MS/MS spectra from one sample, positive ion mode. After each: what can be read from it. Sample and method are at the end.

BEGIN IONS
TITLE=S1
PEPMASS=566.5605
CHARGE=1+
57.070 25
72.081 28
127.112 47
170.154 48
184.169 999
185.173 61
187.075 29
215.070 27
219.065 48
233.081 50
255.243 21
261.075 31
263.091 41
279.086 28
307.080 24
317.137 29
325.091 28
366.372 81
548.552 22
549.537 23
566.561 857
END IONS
C35H72N3O2+; most likely C35H71N3O2 as [M+H]+. No structure assigned. Class: Fatty Acyls. RT 9.3 min.
Candidates for C35H71N3O2 [M+H]+, with the chance of each: CCCCCCCCCCCCCCCCCCCC(=O)NCCCCNCCCNC(=O)CCCCCCC (in silico) 14%; something else 86%
Assigned peaks: 127.112 C8H15O+; 170.154 C10H20NO+; 184.169 C11H22NO+; 366.372 C24H48NO+; 566.561 C35H72N3O2+ (precursor)

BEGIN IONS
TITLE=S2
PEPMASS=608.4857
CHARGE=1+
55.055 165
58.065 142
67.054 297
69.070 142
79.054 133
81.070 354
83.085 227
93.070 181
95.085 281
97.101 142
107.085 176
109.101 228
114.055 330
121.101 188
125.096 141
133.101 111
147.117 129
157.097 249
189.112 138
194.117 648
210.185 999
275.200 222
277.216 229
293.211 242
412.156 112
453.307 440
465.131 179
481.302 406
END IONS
Fragments with one fitting formula: 157.097 C7H13N2O2+, 147.117 C11H15+, 133.101 C10H13+, 125.096 C8H13O+, 121.101 C9H13+, 114.055 C5H8NO2+, 109.101 C8H13+, 107.085 C8H11+, 97.101 C7H13+, 95.085 C7H11+, 93.070 C7H9+, 83.085 C6H11+, 81.070 C6H9+, 79.054 C6H7+, 69.070 C5H9+, 67.054 C5H7+, 58.065 C3H8N+, 55.055 C4H7+. RT 9.1 min.

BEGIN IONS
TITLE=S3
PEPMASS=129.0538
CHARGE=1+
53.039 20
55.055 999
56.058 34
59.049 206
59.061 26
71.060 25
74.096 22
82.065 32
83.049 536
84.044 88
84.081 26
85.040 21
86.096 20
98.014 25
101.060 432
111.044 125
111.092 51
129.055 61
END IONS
C6H9O3+; most likely C6H8O3 as [M+H]+. No structure assigned. Class: Lactones. RT 9.2 min.
Candidates for C6H8O3 [M+H]+, with the chance of each: Oxepane-2,7-dione, O=C1CCCCC(=O)O1 14%; something else 86%
Assigned peaks: 55.055 C4H7+ (C2H2O3 lost); 59.049 C3H7O+ (C3H2O2 lost); 83.049 C5H7O+ (CH2O2 lost); 101.060 C5H9O2+ (CO lost); 111.044 C6H7O2+ (H2O lost); 129.055 C6H9O3+ (precursor)

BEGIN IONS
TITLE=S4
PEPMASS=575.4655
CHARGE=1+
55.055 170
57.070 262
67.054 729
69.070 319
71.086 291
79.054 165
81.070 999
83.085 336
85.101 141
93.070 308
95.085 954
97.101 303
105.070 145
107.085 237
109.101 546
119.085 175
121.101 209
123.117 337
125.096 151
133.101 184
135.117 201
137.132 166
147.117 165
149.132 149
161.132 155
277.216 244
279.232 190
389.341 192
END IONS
Tentative composition C36H63O5+. RT 9.2 min.
Assigned peaks: 55.055 C4H7+; 57.070 C4H9+; 67.054 C5H7+; 69.070 C5H9+; 71.086 C5H11+; 79.054 C6H7+; 81.070 C6H9+; 83.085 C6H11+; 85.101 C6H13+; 93.070 C7H9+; 95.085 C7H11+; 97.101 C7H13+; 105.070 C8H9+; 107.085 C8H11+; 109.101 C8H13+; 119.085 C9H11+; 121.101 C9H13+; 123.117 C9H15+; 125.096 C8H13O+; 133.101 C10H13+; 135.117 C10H15+; 137.132 C10H17+; 147.117 C11H15+; 149.132 C11H17+; 161.132 C12H17+; 277.216 C18H29O2+; 279.232 C18H31O2+; 389.341 C26H45O2+

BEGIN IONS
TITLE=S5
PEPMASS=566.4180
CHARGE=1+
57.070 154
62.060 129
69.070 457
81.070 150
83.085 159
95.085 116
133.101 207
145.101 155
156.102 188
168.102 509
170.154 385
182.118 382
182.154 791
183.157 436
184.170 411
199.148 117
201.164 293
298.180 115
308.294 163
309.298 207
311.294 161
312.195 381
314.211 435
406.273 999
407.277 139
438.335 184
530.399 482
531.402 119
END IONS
Fragments with one fitting formula: 170.154 C10H20NO+, 156.102 C8H14NO2+, 145.101 C11H13+, 133.101 C10H13+, 95.085 C7H11+, 83.085 C6H11+, 81.070 C6H9+, 69.070 C5H9+, 62.060 C2H8NO+, 57.070 C4H9+. Formula candidates: C36H56NO4+ (90% of fragment height). RT 9.2 min.

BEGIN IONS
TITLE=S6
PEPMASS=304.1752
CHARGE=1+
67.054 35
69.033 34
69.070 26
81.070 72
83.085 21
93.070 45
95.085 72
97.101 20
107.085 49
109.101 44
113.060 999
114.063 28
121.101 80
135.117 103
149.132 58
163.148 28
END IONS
[M+NH4]+ of C14H22O6; best candidate, uncertain: C=C(C)C(=O)OCCOCCOCCOC(=O)C(=C)C. Class: Carboxylic acids and derivatives. RT 9.2 min.
Candidates for C14H22O6 [M+NH4]+, with the chance of each: C=C(C)C(=O)OCCOCCOCCOC(=O)C(=C)C 68%; something else 32%
Assigned peaks: 81.070 C6H9+; 93.070 C7H9+; 95.085 C7H11+; 107.085 C8H11+; 109.101 C8H13+; 113.060 C6H9O2+; 121.101 C9H13+; 135.117 C10H15+; 149.132 C11H17+

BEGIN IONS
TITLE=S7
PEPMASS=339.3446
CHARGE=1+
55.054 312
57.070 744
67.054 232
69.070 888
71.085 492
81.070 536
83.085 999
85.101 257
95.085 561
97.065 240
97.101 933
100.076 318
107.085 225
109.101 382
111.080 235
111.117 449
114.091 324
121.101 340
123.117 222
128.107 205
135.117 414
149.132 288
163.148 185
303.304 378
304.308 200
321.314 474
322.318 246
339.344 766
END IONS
C22H44NO+; most likely C22H43NO as [M+H]+. No structure assigned. What was isolated is the M+1 isotope of that ion. RT 9.3 min.

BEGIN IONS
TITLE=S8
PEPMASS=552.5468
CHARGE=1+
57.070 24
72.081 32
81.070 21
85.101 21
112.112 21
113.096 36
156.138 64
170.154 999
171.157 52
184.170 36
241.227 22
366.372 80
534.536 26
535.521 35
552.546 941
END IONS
C34H70N3O2+; most likely C34H69N3O2 as [M+H]+. No structure assigned. Class: Fatty Acyls. RT 9.2 min.
Candidates for C34H69N3O2 [M+H]+, with the chance of each: CCCCCCCCCCCCCCCCCCCC(=O)NCCCCNCCCNC(=O)CCCCCC (in silico) 12%; something else 88%
Assigned peaks: 156.138 C9H18NO+; 170.154 C10H20NO+; 366.372 C24H48NO+; 552.546 C34H70N3O2+ (precursor)

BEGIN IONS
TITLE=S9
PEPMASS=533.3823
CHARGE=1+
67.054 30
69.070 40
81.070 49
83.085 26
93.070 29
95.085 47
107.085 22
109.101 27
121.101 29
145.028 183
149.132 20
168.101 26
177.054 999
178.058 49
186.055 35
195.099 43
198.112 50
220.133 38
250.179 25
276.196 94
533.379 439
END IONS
Tentative composition C32H53O6+. This scan alone may not settle the call. RT 9.2 min.
Assigned peaks: 69.070 C5H9+; 81.070 C6H9+; 95.085 C7H11+; 145.028 C9H5O2+; 177.054 C10H9O3+; 533.379 C32H53O6+ (precursor)

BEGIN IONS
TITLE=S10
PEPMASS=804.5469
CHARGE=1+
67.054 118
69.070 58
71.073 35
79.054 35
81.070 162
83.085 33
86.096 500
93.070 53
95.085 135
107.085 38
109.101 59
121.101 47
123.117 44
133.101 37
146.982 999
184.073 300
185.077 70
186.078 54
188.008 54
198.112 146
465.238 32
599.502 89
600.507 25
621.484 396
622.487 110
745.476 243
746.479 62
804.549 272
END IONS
Tentatively the lipid PC 36:4 (C44H80NO8P, [M+Na]+). RT 9.2 min.
Assigned peaks: 67.054 C5H7+; 69.070 C5H9+; 81.070 C6H9+; 86.096 C5H12N+; 93.070 C7H9+; 95.085 C7H11+; 109.101 C8H13+; 121.101 C9H13+; 123.117 C9H15+; 146.982 C2H5NaO4P+; 188.008 C4H8NNaO4P+; 198.112 C10H16NO3+; 745.476 C41H71NaO8P+ (C3H9N lost); 804.549 C44H80NNaO8P+ (precursor)

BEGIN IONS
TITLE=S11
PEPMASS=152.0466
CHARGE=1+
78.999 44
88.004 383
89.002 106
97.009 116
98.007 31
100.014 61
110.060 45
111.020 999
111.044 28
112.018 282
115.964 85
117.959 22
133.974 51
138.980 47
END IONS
Tentative composition C6H11KNO+. This ion alone may not settle the call. RT 9.3 min.
Assigned peaks: 111.020 C4H8KO+ (C2H3N lost)

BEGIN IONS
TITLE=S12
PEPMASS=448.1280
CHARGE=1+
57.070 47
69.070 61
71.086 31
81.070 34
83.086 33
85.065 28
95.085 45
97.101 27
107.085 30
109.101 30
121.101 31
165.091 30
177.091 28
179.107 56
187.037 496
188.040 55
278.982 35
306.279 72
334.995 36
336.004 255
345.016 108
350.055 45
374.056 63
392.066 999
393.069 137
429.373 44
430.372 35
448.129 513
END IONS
Mass differences fit C4H8 to 392.066. Formula candidates: C18H28NO8P2+ (83% of fragment height). Assuming C18H28NO8P2+: assigned ions: 392.066 C14H20NO8P2+, 374.056 C14H18NO7P2+, 350.055 C12H18NO7P2+, 336.004 C10H12NO8P2+, 179.107 C11H15O2+, 95.085 C7H11+, 69.070 C5H9+, 57.070 C4H9+. RT 9.1 min.

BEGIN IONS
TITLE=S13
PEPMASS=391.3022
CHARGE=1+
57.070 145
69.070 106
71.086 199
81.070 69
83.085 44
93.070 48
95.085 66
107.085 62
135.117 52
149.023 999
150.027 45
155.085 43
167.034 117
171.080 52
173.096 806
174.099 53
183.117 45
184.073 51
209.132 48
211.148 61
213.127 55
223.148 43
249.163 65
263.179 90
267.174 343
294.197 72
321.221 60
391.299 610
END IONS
Fragments with one fitting formula: 135.117 C10H15+, 107.085 C8H11+, 95.085 C7H11+, 81.070 C6H9+, 71.086 C5H11+, 69.070 C5H9+, 57.070 C4H9+. RT 9.2 min.

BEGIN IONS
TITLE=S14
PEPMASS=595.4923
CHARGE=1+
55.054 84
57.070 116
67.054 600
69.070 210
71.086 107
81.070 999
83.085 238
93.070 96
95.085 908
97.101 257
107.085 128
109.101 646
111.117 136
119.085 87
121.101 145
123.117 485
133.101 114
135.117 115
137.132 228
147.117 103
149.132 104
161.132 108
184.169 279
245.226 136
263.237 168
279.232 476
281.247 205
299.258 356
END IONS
Tentative composition C36H67O6+. RT 9.2 min.
Assigned peaks: 55.054 C4H7+; 57.070 C4H9+; 67.054 C5H7+; 69.070 C5H9+; 71.086 C5H11+; 81.070 C6H9+; 83.085 C6H11+; 93.070 C7H9+; 95.085 C7H11+; 97.101 C7H13+; 107.085 C8H11+; 109.101 C8H13+; 111.117 C8H15+; 119.085 C9H11+; 121.101 C9H13+; 123.117 C9H15+; 133.101 C10H13+; 135.117 C10H15+; 137.132 C10H17+; 147.117 C11H15+; 149.132 C11H17+; 161.132 C12H17+; 245.226 C18H29+; 263.237 C18H31O+; 279.232 C18H31O2+; 281.247 C18H33O2+; 299.258 C18H35O3+

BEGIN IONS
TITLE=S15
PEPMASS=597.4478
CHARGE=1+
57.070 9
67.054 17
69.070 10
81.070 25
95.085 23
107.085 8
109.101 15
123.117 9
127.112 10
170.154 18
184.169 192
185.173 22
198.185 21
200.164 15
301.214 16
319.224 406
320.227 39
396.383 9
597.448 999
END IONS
Tentative composition C36H62NaO5+. RT 9.2 min.
Candidates for C36H62O5 [M+Na]+, with the chance of each: CCC=CCC=CCC(O)CCCCCCCCC(=O)OC(CC=CCC=CCC)CCCCCCCCC(=O)O 9%; CCCCCC1OC1CC=CCCCCCCCC(=O)OC(=O)CCCCCCCC=CCC1OC1CCCCC (in silico) 7%; CCC=CCCC(O)CC=CCCCCCCCC(=O)OC(CC=CCCCCCCCC(=O)O)CCC=CCC 3%; something else 81%
Assigned peaks: 67.054 C5H7+; 81.070 C6H9+; 95.085 C7H11+; 319.224 C18H32NaO3+; 597.448 C36H62NaO5+ (precursor)

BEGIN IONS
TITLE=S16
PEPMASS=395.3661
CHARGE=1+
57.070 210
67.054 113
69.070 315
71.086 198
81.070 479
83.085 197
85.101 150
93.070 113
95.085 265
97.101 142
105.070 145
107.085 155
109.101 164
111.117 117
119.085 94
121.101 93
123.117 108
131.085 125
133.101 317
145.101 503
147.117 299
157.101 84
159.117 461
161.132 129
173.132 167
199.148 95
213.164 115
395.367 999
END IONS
C29H47+; most likely C29H50O2 as [M+H-2H2O]+. No structure assigned. Class: Steroids and steroid derivatives. RT 9.3 min.
Assigned peaks: 57.070 C4H9+; 67.054 C5H7+; 69.070 C5H9+; 71.086 C5H11+; 81.070 C6H9+; 83.085 C6H11+; 85.101 C6H13+; 93.070 C7H9+; 95.085 C7H11+; 97.101 C7H13+; 105.070 C8H9+; 107.085 C8H11+; 109.101 C8H13+; 111.117 C8H15+; 119.085 C9H11+; 121.101 C9H13+; 123.117 C9H15+; 131.085 C10H11+; 133.101 C10H13+; 145.101 C11H13+; 147.117 C11H15+; 157.101 C12H13+; 159.117 C12H15+; 161.132 C12H17+; 173.132 C13H17+; 199.148 C15H19+; 213.164 C16H21+; 395.367 C29H47+ (precursor)

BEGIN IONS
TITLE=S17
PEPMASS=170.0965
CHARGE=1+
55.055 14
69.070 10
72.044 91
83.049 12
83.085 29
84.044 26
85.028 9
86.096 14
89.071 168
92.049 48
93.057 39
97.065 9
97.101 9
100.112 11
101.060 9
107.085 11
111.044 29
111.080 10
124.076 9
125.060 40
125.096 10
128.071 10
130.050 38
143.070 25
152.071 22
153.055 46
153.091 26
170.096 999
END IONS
Ion formula C12H12N+; adduct and structure open. RT 9.2 min.

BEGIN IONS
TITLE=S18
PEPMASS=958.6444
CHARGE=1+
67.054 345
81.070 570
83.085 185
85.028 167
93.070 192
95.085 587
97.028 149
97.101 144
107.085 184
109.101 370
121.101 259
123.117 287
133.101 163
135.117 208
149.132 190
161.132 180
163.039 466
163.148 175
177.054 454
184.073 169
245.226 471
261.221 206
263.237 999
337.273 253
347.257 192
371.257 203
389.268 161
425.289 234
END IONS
Fragments with one fitting formula: 163.148 C12H19+, 161.132 C12H17+, 149.132 C11H17+, 135.117 C10H15+, 133.101 C10H13+, 123.117 C9H15+, 121.101 C9H13+, 109.101 C8H13+, 107.085 C8H11+, 97.101 C7H13+, 97.028 C5H5O2+, 95.085 C7H11+, 93.070 C7H9+, 85.028 C4H5O2+, 83.085 C6H11+, 81.070 C6H9+, 67.054 C5H7+. RT 9.2 min.

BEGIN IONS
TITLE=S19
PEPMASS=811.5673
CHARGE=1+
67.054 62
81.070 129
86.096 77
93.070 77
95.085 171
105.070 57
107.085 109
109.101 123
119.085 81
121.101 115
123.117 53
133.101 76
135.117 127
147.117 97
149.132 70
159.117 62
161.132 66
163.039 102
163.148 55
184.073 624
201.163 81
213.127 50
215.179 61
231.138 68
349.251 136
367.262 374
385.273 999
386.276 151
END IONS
Fragments with one fitting formula: 163.148 C12H19+, 161.132 C12H17+, 159.117 C12H15+, 149.132 C11H17+, 147.117 C11H15+, 135.117 C10H15+, 133.101 C10H13+, 123.117 C9H15+, 121.101 C9H13+, 119.085 C9H11+, 109.101 C8H13+, 107.085 C8H11+, 105.070 C8H9+, 95.085 C7H11+, 93.070 C7H9+, 86.096 C5H12N+, 81.070 C6H9+, 67.054 C5H7+. RT 9.3 min.

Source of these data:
Organism: Alternaria
Instrument: Q Exactive
Preparation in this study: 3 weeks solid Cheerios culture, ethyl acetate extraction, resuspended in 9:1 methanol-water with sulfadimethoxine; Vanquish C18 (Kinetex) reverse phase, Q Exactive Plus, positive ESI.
Extract: ethyl acetate
Material: fungal culture extract
Time: 3 weeks
Method: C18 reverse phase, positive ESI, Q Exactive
Study: Chemical and Genetic Fungal Diversity
